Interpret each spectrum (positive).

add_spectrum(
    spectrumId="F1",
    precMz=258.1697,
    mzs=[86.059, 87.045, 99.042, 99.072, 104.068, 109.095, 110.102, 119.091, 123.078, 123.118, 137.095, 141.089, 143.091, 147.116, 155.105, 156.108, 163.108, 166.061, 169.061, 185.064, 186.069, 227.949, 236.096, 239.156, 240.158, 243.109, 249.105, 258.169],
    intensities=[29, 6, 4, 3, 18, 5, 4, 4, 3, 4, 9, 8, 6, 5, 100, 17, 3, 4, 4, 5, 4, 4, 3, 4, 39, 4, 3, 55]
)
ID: C13H24NO4+; most likely C13H23NO4 as [M+H]+. No structure assigned. Much of the strong signal is not assigned to this ion. Observed at 199 s.

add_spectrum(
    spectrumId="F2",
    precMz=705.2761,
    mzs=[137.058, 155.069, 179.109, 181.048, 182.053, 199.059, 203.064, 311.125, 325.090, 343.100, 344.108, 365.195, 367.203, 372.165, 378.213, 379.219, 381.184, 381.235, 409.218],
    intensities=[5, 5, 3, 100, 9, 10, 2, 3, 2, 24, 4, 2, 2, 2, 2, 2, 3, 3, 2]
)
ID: Ion formula probably C35H45O15+. This scan alone may not settle the call. Observed at 200 s.
Peaks:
181.048 C9H9O4+

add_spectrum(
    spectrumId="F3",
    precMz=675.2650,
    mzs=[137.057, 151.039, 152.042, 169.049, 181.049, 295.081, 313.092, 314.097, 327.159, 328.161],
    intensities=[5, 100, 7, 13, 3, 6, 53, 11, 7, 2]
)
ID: Tentatively COc1cc(CC(CO)C(CO)Cc2ccc(OC3OC(COC(=O)c4ccc(O)c(OC)c4)C(O)C(O)C3O)c(OC)c2)ccc1O or a related isomer (C34H42O14, [M+H]+). Class: Lignan glycosides. Observed at 203 s.
Peaks:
327.159 C20H23O4+
313.092 C14H17O8+
295.081 C14H15O7+
169.049 C8H9O4+
151.039 C8H7O3+
Possible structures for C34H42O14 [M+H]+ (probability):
COc1cc(CC(CO)C(CO)Cc2ccc(OC3OC(COC(=O)c4ccc(O)c(OC)c4)C(O)C(O)C3O)c(OC)c2)ccc1O (0.41)
none of these (0.59)

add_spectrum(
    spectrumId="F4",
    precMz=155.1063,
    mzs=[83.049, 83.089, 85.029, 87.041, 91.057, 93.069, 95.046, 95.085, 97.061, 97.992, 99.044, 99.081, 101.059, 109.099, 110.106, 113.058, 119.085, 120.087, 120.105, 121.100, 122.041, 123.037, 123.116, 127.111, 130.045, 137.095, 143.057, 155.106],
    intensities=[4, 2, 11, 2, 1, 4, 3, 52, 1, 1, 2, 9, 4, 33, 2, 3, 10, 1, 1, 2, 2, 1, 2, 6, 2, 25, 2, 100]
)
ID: C9H15O2+; most likely C9H14O2 as [M+H]+. No structure assigned. Observed at 203 s.
Peaks:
155.106 precursor
137.095 C9H13O+ (loss of H2O)
127.111 C8H15O+ (loss of CO)
119.085 C9H11+ (loss of 2 H2O)
101.059 C5H9O2+ (loss of C4H6)
95.085 C7H11+ (loss of C2H4O2)
85.029 C4H5O2+ (loss of C5H10)
83.049 C5H7O+ (loss of C4H8O)
Possible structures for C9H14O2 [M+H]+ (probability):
5-pent-1-enyloxolan-2-one, CCCC=CC1CCC(=O)O1 (0.07)
5-(3-methylbut-1-enyl)oxolan-2-one, CC(C)C=CC1CCC(=O)O1 (0.04)
none of these (0.89)

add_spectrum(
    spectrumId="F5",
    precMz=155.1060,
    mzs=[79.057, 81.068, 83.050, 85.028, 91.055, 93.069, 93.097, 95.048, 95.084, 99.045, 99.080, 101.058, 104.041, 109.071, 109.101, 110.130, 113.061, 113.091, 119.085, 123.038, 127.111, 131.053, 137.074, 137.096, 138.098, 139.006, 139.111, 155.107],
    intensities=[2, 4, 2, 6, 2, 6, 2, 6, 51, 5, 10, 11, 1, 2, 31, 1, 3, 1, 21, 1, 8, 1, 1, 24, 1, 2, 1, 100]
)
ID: C9H15O2+; most likely C9H14O2 as [M+H]+. No structure assigned. Observed at 204 s.
Peaks:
155.107 precursor
137.096 C9H13O+ (loss of H2O)
127.111 C8H15O+ (loss of CO)
119.085 C9H11+ (loss of 2 H2O)
109.101 C8H13+ (loss of CH2O2)
99.080 C6H11O+ (loss of C3H4O)
99.045 C5H7O2+ (loss of C4H8)
95.084 C7H11+ (loss of C2H4O2)
95.048 C6H7O+ (loss of C3H8O)
93.069 C7H9+ (loss of C2H6O2)
91.055 C7H7+ (loss of C2H8O2)
85.028 C4H5O2+ (loss of C5H10)
83.050 C5H7O+ (loss of C4H8O)
Possible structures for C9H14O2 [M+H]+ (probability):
5-pent-1-enyloxolan-2-one, CCCC=CC1CCC(=O)O1 (0.14)
5-(3-methylbut-1-enyl)oxolan-2-one, CC(C)C=CC1CCC(=O)O1 (0.04)
none of these (0.82)

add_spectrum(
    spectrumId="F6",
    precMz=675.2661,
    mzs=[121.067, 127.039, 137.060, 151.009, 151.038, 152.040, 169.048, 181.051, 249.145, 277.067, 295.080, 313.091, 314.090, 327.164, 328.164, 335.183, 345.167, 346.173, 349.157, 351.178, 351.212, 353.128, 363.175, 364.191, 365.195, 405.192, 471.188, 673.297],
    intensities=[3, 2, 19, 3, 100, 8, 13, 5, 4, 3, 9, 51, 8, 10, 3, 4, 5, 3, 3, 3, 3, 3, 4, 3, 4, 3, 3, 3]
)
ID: Ion formula probably C34H43O14+. This scan alone may not settle the call. Observed at 204 s.
Peaks:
365.195 C20H29O6+
327.164 C13H27O9+
313.091 C14H17O8+
295.080 C14H15O7+
169.048 C8H9O4+
151.038 C8H7O3+
137.060 C8H9O2+
Possible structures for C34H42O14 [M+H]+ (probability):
COc1cc(CC(CO)C(CO)Cc2ccc(OC3OC(COC(=O)c4ccc(O)c(OC)c4)C(O)C(O)C3O)c(OC)c2)ccc1O (0.15)
none of these (0.85)

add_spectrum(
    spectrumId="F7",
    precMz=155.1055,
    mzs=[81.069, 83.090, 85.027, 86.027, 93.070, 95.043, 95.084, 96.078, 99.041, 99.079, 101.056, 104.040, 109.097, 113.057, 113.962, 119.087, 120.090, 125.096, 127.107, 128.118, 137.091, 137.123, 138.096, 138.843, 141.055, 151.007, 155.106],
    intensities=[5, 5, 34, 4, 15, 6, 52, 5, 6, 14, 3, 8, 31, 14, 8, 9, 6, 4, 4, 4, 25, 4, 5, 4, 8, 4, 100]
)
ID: Mass differences fit C2H4O2 to 95.084. Low-mass fragments fit 125.096 C8H13O+, 93.070 C7H9+, 81.069 C6H9+. No confident formula. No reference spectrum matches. Observed at 205 s.

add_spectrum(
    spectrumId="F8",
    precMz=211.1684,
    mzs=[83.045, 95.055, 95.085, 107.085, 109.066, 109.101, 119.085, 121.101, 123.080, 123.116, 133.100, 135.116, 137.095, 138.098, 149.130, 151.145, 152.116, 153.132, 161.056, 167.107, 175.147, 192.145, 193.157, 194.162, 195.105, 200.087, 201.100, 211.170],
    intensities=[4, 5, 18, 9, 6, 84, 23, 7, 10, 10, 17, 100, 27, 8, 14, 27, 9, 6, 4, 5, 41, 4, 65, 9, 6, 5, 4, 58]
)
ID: C13H23O2+; most likely C13H22O2 as [M+H]+. No structure assigned. This scan alone may not settle the call. Observed at 206 s.
Peaks:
211.170 precursor
167.107 C10H15O2+ (loss of C3H8)
135.116 C10H15+ (loss of C3H8O2)
123.116 C9H15+ (loss of C4H8O2)
123.080 C8H11O+ (loss of C5H12O)
121.101 C9H13+ (loss of C4H10O2)
109.101 C8H13+ (loss of C5H10O2)
107.085 C8H11+ (loss of C5H12O2)
95.085 C7H11+ (loss of C6H12O2)

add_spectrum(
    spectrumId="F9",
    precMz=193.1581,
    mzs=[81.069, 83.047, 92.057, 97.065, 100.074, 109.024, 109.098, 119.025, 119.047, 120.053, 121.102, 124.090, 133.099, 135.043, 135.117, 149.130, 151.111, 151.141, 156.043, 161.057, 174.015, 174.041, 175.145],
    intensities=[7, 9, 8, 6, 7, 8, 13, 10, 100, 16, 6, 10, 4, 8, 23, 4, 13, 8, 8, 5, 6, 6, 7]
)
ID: Ion formula probably C13H21O+. Observed at 206 s.

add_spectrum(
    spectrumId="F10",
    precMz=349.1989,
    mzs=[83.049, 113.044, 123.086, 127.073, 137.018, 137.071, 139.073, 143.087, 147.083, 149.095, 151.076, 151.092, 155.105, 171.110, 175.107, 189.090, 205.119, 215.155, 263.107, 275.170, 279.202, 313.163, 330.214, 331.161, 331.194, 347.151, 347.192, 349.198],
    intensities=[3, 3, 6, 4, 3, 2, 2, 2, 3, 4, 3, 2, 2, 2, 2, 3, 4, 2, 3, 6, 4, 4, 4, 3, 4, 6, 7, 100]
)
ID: Ion formula probably C20H29O5+. This scan alone may not settle the call. Observed at 206 s.

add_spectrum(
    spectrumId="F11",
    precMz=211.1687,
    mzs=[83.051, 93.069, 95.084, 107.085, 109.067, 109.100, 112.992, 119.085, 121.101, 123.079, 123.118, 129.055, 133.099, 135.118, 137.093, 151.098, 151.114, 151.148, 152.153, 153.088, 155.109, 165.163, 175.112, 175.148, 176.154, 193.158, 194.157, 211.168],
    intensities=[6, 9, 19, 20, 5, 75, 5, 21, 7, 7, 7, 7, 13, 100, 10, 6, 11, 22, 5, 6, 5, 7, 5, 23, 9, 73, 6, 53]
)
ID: C13H23O2+; most likely C13H22O2 as [M+H]+. No structure assigned. This scan alone may not settle the call. Observed at 206 s.
Peaks:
211.168 precursor
193.158 C13H21O+ (loss of H2O)
175.148 C13H19+ (loss of 2 H2O)
165.163 C12H21+ (loss of CH2O2)
151.148 C11H19+ (loss of C2H4O2)
135.118 C10H15+ (loss of C3H8O2)
121.101 C9H13+ (loss of C4H10O2)
107.085 C8H11+ (loss of C5H12O2)
95.084 C7H11+ (loss of C6H12O2)
93.069 C7H9+ (loss of C6H14O2)

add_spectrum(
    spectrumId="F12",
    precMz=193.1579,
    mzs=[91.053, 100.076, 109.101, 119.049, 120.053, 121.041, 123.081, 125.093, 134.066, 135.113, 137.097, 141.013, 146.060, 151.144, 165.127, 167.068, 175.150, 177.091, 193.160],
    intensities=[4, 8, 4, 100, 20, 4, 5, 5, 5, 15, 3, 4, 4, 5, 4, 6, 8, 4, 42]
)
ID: Composition C13H21O+; not identified further. This scan alone may not settle the call. Observed at 206 s.

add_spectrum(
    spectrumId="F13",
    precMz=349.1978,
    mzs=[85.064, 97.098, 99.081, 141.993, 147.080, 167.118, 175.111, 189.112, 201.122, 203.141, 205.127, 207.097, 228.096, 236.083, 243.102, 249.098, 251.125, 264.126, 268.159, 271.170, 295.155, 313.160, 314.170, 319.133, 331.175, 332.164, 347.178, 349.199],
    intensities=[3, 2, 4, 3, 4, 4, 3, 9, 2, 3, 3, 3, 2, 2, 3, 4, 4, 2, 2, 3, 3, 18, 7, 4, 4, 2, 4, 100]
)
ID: Low-mass fragments fit 167.118 C9H15N2O+, 99.081 C6H11O+. No confident formula. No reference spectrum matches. Observed at 207 s.

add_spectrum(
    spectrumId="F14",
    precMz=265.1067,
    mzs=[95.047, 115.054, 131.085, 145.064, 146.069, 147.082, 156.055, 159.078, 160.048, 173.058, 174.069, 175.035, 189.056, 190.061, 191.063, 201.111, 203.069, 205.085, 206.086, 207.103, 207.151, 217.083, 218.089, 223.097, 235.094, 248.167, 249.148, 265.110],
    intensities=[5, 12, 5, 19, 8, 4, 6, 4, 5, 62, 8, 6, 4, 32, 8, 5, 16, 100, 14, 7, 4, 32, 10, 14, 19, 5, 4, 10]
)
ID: Composition C14H17O5+; not identified further. This scan alone may not settle the call. Observed at 209 s.
Peaks:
223.097 C12H15O4+ (loss of C2H2O)
205.085 C12H13O3+ (loss of C2H4O2)
203.069 C12H11O3+ (loss of C2H6O2)
190.061 C11H10O3+•
145.064 C10H9O+ (loss of C4H8O4)
131.085 C10H11+ (loss of C4H6O5)
115.054 C9H7+ (loss of C5H10O5)

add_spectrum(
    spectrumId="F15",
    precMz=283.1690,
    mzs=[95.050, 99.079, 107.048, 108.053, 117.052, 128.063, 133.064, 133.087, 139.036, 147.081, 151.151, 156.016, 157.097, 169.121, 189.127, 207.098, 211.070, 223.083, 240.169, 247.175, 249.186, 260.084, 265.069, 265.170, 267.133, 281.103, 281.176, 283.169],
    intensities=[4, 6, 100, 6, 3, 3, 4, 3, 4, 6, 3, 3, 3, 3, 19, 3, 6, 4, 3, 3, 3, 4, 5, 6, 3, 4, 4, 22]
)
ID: C19H23O2+; most likely C19H22O2 as [M+H]+. No structure assigned. Observed at 209 s.

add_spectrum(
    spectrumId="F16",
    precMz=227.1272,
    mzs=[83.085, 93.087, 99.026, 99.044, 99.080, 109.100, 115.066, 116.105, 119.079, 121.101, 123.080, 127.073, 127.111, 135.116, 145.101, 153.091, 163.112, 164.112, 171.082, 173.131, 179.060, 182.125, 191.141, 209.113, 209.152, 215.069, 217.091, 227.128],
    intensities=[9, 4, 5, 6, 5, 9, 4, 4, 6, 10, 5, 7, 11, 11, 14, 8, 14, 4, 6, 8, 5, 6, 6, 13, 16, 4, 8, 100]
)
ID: Ion formula probably C12H19O4+. Observed at 212 s.

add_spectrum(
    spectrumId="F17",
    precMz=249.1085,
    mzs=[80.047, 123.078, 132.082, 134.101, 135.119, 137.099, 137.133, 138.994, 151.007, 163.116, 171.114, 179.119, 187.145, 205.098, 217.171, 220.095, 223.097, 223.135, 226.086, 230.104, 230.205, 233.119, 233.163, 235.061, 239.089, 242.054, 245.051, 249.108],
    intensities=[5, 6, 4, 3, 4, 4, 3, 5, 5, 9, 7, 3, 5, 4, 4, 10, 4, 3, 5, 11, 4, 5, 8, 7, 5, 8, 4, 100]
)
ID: Ion formula probably C12H18NaO4+. This scan alone may not settle the call. Observed at 212 s.

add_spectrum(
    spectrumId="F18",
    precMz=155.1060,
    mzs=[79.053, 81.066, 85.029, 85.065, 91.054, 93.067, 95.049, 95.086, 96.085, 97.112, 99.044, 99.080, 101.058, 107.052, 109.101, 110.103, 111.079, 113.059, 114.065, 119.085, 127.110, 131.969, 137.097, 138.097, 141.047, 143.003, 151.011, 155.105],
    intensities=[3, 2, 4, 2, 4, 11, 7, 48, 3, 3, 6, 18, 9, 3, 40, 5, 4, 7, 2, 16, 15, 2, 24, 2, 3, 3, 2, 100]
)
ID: C9H15O2+; most likely C9H14O2 as [M+H]+. No structure assigned. Class: Lactones. This scan alone may not settle the call. Observed at 212 s.
Peaks:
155.105 precursor
137.097 C9H13O+ (loss of H2O)
119.085 C9H11+ (loss of 2 H2O)
113.059 C6H9O2+ (loss of C3H6)
109.101 C8H13+ (loss of CH2O2)
99.080 C6H11O+ (loss of C3H4O)
99.044 C5H7O2+ (loss of C4H8)
95.049 C6H7O+ (loss of C3H8O)
91.054 C7H7+ (loss of C2H8O2)
85.029 C4H5O2+ (loss of C5H10)
79.053 C6H7+ (loss of C3H8O2)
Possible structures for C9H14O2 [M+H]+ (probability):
5-pent-1-enyloxolan-2-one, CCCC=CC1CCC(=O)O1 (0.14)
5-(3-methylbut-1-enyl)oxolan-2-one, CC(C)C=CC1CCC(=O)O1 (0.03)
none of these (0.83)

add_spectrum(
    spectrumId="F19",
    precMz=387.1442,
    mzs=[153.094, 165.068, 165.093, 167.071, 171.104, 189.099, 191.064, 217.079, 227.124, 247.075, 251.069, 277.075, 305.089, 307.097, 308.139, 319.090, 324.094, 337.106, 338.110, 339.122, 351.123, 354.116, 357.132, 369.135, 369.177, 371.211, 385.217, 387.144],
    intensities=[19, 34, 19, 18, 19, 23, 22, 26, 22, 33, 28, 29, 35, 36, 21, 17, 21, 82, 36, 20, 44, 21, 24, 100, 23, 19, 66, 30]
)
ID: Ion formula probably C21H23O7+. Much of the strong signal is not assigned to this ion. Observed at 214 s.
